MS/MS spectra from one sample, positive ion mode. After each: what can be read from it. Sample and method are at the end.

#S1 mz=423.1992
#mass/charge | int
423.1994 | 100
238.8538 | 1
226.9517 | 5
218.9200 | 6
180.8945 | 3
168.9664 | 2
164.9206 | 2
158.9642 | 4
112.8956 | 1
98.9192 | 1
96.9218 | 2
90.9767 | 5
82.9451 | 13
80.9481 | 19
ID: The ion is C20H32NaO8+. Another ion of the same compound would help confirm this. Eluted at 37 s.

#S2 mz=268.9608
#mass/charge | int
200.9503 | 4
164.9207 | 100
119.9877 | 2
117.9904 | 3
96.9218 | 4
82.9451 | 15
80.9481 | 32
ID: Reads as inorganic or metal-containing ion. Confidence 0.80. Eluted at 38 s.

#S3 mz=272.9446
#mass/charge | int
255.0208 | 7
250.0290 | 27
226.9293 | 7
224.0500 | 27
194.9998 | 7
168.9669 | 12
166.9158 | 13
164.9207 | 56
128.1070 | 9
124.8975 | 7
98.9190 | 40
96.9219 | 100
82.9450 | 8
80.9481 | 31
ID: Reads as inorganic or metal-containing ion. This scan alone may not settle the call. Confidence 0.78. Eluted at 38 s.

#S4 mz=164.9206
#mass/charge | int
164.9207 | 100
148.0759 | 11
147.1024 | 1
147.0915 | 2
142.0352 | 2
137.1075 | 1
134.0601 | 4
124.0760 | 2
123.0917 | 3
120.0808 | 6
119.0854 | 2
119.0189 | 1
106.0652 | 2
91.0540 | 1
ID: No confident match or formula. Eluted at 39 s.

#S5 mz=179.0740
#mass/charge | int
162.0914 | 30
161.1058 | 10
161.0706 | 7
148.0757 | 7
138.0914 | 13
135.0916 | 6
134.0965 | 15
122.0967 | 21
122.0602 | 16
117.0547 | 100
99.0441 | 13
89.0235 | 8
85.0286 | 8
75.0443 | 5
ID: Ion C7H15O3S+, likely [M]+ of C7H15O3S; structure open. Confidence 0.86. Eluted at 39 s.
Peak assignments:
117.0547 C5H9O3+
99.0441 C5H7O2+
89.0235 C3H5O3+
85.0286 C4H5O2+
75.0443 C3H7O2+

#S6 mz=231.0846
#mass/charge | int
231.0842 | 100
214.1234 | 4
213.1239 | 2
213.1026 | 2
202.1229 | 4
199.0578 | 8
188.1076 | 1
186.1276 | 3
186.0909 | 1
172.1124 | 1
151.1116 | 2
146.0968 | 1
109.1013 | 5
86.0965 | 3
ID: Neutral losses: CH4O to 199.0578. Eluted at 40 s.

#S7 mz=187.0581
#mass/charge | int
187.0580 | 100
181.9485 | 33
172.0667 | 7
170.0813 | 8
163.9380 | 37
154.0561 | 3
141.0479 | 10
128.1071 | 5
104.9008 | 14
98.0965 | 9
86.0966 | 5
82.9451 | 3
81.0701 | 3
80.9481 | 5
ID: Not annotated. Eluted at 40 s.

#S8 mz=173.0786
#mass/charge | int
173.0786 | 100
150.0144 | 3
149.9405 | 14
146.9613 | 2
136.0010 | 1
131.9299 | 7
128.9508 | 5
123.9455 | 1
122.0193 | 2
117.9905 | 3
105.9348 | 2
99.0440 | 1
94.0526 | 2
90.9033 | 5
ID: Reads as inorganic or metal-containing ion. This scan alone may not settle the call. Confidence 0.78. Eluted at 41 s.

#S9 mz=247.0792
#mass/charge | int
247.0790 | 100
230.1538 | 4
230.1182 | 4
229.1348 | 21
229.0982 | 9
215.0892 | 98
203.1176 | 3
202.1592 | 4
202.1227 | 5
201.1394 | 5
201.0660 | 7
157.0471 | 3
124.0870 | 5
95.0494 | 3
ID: Best ion formula, uncertain: C8H16NaO7+. Eluted at 41 s.

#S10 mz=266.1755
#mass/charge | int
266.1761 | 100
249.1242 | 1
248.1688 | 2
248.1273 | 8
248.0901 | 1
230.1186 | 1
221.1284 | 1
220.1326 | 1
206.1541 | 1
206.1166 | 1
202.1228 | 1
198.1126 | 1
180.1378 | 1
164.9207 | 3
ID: The ion is C15H24NO3+. This scan alone may not settle the call. Eluted at 42 s.

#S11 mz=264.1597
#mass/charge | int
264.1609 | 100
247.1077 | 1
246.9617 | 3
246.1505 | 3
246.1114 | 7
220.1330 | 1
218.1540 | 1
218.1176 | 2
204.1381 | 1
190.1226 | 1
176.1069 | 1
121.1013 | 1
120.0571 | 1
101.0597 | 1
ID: The ion is C15H22NO3+. Confidence 0.95. Eluted at 44 s.
Peak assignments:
264.1609 C15H22NO3+ (precursor)
220.1330 C13H18NO2+
218.1540 C14H20NO+
218.1176 C13H16NO2+
204.1381 C13H18NO+
190.1226 C12H16NO+
176.1069 C11H14NO+
120.0571 C8H8O+•
101.0597 C5H9O2+

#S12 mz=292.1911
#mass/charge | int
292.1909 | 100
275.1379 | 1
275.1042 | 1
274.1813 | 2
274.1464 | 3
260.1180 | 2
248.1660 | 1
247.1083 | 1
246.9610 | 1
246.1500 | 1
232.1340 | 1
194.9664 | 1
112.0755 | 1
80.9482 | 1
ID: Best ion formula, uncertain: C17H26NO3+. Eluted at 44 s.

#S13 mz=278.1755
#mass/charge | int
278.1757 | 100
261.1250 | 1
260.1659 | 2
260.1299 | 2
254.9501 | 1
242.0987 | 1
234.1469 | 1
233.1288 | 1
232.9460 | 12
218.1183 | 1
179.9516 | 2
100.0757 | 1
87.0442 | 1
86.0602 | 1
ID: Best ion formula, uncertain: C16H24NO3+. Eluted at 44 s.

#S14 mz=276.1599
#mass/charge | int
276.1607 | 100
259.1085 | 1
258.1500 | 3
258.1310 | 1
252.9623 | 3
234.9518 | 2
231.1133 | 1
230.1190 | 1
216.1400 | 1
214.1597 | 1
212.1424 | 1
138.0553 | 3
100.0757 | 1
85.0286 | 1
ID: Best ion formula, uncertain: C16H22NO3+. Confidence 0.88. Eluted at 45 s.
Peak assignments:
276.1607 C16H22NO3+ (precursor)
258.1500 C16H20NO2+
214.1597 C15H20N+
138.0553 C7H8NO2+
100.0757 C5H10NO+
85.0286 C4H5O2+
Structure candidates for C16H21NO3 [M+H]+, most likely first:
Annotine, CC12CC34C5CCCN3CC=CC4(O)C1CC5OC2=O (15%)
not listed (85%)

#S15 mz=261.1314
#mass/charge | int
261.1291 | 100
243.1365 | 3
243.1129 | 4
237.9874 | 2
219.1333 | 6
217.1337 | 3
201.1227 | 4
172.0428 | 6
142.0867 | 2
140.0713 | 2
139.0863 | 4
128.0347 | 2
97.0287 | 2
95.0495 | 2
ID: By mass alone: 142.0867 C7H12NO2+, 139.0863 C7H11N2O+, 95.0495 C6H7O+. Eluted at 47 s.

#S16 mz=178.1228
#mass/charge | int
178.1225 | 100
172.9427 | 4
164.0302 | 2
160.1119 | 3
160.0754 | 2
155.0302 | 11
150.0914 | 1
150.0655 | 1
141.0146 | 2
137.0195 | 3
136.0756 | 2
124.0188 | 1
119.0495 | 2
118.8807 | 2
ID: Ion C11H16NO+, likely [M+H]+ of C11H15NO; structure open. Eluted at 48 s.

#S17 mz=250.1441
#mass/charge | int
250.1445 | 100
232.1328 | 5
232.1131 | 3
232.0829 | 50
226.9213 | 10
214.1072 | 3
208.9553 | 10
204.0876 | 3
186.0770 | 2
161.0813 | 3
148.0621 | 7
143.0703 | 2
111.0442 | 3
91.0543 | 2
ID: Best ion formula, uncertain: C14H20NO3+. This scan alone may not settle the call. Eluted at 48 s.

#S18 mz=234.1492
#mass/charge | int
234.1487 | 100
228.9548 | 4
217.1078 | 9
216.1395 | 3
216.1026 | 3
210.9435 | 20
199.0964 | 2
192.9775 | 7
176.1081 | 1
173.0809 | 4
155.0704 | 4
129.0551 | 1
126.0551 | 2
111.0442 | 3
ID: Best ion formula, uncertain: C14H20NO2+. This scan alone may not settle the call. Eluted at 49 s.

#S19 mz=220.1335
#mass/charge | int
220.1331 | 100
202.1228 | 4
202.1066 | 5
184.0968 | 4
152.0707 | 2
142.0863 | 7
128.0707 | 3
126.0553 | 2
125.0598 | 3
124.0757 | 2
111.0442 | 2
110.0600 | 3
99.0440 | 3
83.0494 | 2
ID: Ion C13H18NO2+, likely [M+H]+ of C13H17NO2; structure open. Confidence 0.78. Eluted at 50 s.
Peak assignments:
220.1331 C13H18NO2+ (precursor)
202.1228 C13H16NO+
152.0707 C8H10NO2+
142.0863 C7H12NO2+
128.0707 C6H10NO2+
126.0553 C6H8NO2+
125.0598 C7H9O2+
124.0757 C7H10NO+
111.0442 C6H7O2+
110.0600 C6H8NO+
99.0440 C5H7O2+
83.0494 C5H7O+

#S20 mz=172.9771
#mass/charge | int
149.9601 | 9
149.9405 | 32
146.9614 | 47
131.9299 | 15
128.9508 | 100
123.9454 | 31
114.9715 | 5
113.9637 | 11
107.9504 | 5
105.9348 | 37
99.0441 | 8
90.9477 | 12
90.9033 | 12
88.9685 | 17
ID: Reads as inorganic or metal-containing ion. Confidence 0.80. Eluted at 50 s.

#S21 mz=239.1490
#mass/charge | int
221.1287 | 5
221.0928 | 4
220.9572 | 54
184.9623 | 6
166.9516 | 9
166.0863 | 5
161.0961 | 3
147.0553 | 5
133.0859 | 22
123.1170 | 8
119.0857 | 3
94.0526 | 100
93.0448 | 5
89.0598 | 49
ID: The ion is C10H23O6+. This scan alone may not settle the call. Much of the strong signal is not assigned to this ion. Eluted at 50 s.

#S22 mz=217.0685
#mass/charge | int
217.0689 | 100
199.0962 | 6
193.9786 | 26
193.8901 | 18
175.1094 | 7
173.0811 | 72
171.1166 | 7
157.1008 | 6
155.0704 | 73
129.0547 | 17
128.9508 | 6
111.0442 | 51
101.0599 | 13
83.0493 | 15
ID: The ion is C7H14NaO6+. This scan alone may not settle the call. Eluted at 51 s.

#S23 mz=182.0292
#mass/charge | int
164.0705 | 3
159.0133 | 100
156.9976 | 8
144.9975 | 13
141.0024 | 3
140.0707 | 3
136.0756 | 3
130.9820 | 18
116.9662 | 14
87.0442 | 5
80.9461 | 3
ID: Reads as inorganic or metal-containing ion. This scan alone may not settle the call. Confidence 0.78. Eluted at 52 s.

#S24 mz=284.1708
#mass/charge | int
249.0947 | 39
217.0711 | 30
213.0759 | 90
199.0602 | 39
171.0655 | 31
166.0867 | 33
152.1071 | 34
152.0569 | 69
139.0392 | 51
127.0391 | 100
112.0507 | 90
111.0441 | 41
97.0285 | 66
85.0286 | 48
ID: Best ion formula, uncertain: C11H26NO7+. Another ion of the same compound would help confirm this. Confidence 0.72. Eluted at 54 s.
Peak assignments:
171.0655 C8H11O4+
166.0867 C9H12NO2+
152.1071 C9H14NO+
139.0392 C7H7O3+
127.0391 C6H7O3+
111.0441 C6H7O2+
97.0285 C5H5O2+
85.0286 C4H5O2+

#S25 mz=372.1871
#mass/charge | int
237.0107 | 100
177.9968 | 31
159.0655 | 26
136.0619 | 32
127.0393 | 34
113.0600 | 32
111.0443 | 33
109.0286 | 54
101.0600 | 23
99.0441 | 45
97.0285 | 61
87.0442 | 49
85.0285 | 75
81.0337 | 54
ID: Ion C14H30NO10+, likely [M+NH4]+ of C14H26O10; structure open. Likely class: Organooxygen compounds. This scan alone may not settle the call. Confidence 0.83. Eluted at 54 s.
Peak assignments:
159.0655 C7H11O4+
127.0393 C6H7O3+
113.0600 C6H9O2+
111.0443 C6H7O2+
109.0286 C6H5O2+
101.0600 C5H9O2+
99.0441 C5H7O2+
97.0285 C5H5O2+
87.0442 C4H7O2+
85.0285 C4H5O2+
81.0337 C5H5O+

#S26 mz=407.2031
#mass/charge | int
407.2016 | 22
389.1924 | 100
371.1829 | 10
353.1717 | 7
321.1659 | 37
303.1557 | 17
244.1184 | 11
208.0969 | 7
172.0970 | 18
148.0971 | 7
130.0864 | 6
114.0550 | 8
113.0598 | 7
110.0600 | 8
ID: Candidate ion formulas, none certain: C17H31N2O9+, score 0.78. The first would be C17H30N2O9 as [M+H]+. Under C17H31N2O9+: assigned ions: 389.1924 C17H29N2O8+, 353.1717 C17H25N2O6+, 321.1659 C13H25N2O7+, 303.1557 C13H23N2O6+, 244.1184 C11H18NO5+, 208.0969 C11H14NO3+, 172.0970 C8H14NO3+, 148.0971 C6H14NO3+, 130.0864 C6H12NO2+, 114.0550 C5H8NO2+, 113.0598 C6H9O2+, 110.0600 C6H8NO+. Neutral losses: H2O to 389.1924, 2 H2O to 371.1829. Eluted at 55 s.

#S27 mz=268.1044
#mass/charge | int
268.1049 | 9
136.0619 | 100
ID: [M+H]+ of C10H13N5O4, probably Adenosine, Nc1ncnc2c1ncn2C1OC(CO)C(O)C1O. Confidence 0.81. Eluted at 55 s.
Peak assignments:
268.1049 C10H14N5O4+ (precursor)
136.0619 C5H6N5+ protonated adenine
Structure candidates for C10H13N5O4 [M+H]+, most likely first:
Adenosine, Nc1ncnc2c1ncn2C1OC(CO)C(O)C1O (81%)
not listed (19%)

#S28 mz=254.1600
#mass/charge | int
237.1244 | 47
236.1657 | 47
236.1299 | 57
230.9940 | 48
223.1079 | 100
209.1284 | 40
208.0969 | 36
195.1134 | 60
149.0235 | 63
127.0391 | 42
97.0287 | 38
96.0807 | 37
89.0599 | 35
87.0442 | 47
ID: The ion is C10H24NO6+. This scan alone may not settle the call. Eluted at 58 s.

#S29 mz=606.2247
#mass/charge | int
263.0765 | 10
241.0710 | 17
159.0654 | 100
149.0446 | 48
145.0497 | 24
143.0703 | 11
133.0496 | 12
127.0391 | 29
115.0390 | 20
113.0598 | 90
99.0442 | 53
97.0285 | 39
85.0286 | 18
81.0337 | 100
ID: Ion C22H40NO18+, likely [M+NH4]+ of C22H36O18; structure open. Confidence 0.87. Eluted at 59 s.
Peak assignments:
263.0765 C10H15O8+
241.0710 C11H13O6+
159.0654 C7H11O4+
149.0446 C5H9O5+
145.0497 C6H9O4+
143.0703 C7H11O3+
133.0496 C5H9O4+
127.0391 C6H7O3+
115.0390 C5H7O3+
113.0598 C6H9O2+
99.0442 C5H7O2+
97.0285 C5H5O2+
85.0286 C4H5O2+
81.0337 C5H5O+

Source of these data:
Source given for the study: environmental samples
MS platform: Q Exactive
Preparation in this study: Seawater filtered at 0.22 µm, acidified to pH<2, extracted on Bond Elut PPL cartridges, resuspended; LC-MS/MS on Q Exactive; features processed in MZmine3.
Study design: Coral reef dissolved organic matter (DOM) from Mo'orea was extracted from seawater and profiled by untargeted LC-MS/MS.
Setting: coral reef, Mo'orea
Method: Q Exactive LC-MS/MS, PPL extract
Material: seawater DOM (PPL extract)
Data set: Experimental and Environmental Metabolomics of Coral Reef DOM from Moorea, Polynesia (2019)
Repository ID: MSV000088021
